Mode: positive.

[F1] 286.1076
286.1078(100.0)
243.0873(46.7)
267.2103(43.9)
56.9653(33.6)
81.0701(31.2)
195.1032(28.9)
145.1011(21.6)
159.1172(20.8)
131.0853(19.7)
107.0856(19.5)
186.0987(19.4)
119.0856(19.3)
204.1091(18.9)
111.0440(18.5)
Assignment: Ion formula C11H21NNaO4S+; adduct and structure open. Another ion of the same compound would help confirm this. Observed at 2.2 min.

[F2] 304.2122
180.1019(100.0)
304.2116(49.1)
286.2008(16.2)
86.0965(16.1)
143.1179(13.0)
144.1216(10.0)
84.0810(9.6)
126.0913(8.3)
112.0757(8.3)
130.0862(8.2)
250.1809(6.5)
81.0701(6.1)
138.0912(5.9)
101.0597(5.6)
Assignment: Ion C15H30NO5+, likely [M+H]+ of C15H29NO5; structure open. Some main peaks are unassigned, so the spectrum may be mixed. Observed at 2.2 min.

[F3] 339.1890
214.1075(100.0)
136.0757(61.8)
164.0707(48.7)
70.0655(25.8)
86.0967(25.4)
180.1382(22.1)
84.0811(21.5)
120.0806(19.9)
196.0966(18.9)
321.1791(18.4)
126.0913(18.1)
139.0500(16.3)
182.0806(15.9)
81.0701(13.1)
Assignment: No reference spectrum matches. Candidate ion formulas, none certain: C17H27N2O5+ 0.64; C15H28N2NaO5+ 0.10. Top candidate: [M+H]+ of C17H26N2O5. Under C17H27N2O5+: assigned ions: 321.1791 C17H25N2O4+, 214.1075 C10H16NO4+, 196.0966 C10H14NO3+, 182.0806 C9H12NO3+, 180.1382 C11H18NO+, 164.0707 C9H10NO2+, 139.0500 C6H7N2O2+, 136.0757 C8H10NO+, 126.0913 C7H12NO+, 120.0806 C8H10N+, 86.0967 C5H12N+, 84.0811 C5H10N+, 81.0701 C6H9+, 70.0655 C4H8N+. Mass differences fit H2O to 321.1791. Observed at 2.2 min.

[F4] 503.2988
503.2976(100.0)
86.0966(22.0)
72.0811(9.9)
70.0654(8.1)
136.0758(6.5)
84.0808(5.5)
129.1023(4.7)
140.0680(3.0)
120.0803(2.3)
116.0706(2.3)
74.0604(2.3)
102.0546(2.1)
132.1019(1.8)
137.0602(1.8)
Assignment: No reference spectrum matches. Candidate ion formulas, none certain: C24H43N2O9+ 0.25. By mass alone: 120.0803 C8H10N+, 116.0706 C5H10NO2+, 102.0546 C4H8NO2+, 86.0966 C5H12N+, 84.0808 C5H10N+, 74.0604 C3H8NO+, 72.0811 C4H10N+, 70.0654 C4H8N+. Often a marker: 86.0966 (leucine or isoleucine immonium), 84.0808 (lysine or pipecolate immonium), 70.0654 (proline immonium); isomers are possible. Observed at 2.2 min.

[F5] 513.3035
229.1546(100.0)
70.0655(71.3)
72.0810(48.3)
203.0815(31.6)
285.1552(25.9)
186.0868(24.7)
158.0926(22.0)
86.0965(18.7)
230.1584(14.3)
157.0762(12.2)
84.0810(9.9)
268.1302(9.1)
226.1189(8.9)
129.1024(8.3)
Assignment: Ion C23H41N6O7+, likely [M+H]+ of C23H40N6O7; structure open. This scan alone may not settle the call. Observed at 2.2 min.
Annotated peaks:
  70.0655 C4H8N+
  72.0810 C4H10N+
  84.0810 C5H10N+
  86.0965 C5H12N+
  129.1024 C6H13N2O+
  157.0762 C10H9N2+
  158.0926 C6H12N3O2+
  186.0868 C7H12N3O3+
  203.0815 C11H11N2O2+
  226.1189 C10H16N3O3+
  229.1546 C11H21N2O3+
  268.1302 C12H18N3O4+
  285.1552 C12H21N4O4+
Structure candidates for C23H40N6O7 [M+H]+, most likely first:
  8% CCC(C)C(NC(=O)C1CCCN1C(=O)C(NC(=O)C(C)NC(=O)C(N)CC(N)=O)C(C)C)C(=O)O (in silico)
  3% CC(C)CC(NC(=O)C1CCCN1C(=O)C(NC(=O)C(C)NC(=O)C(N)CC(N)=O)C(C)C)C(=O)O (in silico)
  89% something else

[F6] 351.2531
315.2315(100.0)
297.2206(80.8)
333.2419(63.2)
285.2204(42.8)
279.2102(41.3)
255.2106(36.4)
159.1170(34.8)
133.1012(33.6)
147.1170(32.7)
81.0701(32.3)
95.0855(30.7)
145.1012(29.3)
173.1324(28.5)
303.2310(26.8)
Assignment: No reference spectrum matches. No formula scored well. Mass differences fit H2O to 333.2419, 2 H2O to 315.2315, 3 H2O to 297.2206. By mass alone: 173.1324 C13H17+, 159.1170 C12H15+, 147.1170 C11H15+, 145.1012 C11H13+, 133.1012 C10H13+, 95.0855 C7H11+, 81.0701 C6H9+. Observed at 2.2 min.

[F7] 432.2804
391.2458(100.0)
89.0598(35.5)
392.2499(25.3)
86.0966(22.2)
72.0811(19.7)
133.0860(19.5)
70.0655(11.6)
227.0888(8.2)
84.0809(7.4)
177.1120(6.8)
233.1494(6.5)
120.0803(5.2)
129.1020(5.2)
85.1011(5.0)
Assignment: Ion formula C18H42NO10+; adduct and structure open. This scan alone may not settle the call. Observed at 2.2 min.

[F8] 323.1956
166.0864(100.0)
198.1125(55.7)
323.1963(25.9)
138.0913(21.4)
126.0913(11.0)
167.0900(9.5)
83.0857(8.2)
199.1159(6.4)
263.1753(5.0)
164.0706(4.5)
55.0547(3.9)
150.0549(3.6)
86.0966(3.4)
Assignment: Ion formula probably C17H27N2O4+. The call may need more than this one scan. Observed at 2.2 min.
Annotated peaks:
  83.0857 C6H11+
  126.0913 C7H12NO+
  138.0913 C8H12NO+
  164.0706 C9H10NO2+
  166.0864 C9H12NO2+
  198.1125 C10H16NO3+
  263.1753 C15H23N2O2+ loss of C2H4O2
  323.1963 C17H27N2O4+ precursor

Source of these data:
Source: Rattus norvegicus
Acquired on: Q Exactive
Material: feces
Project: ONR RatStudy
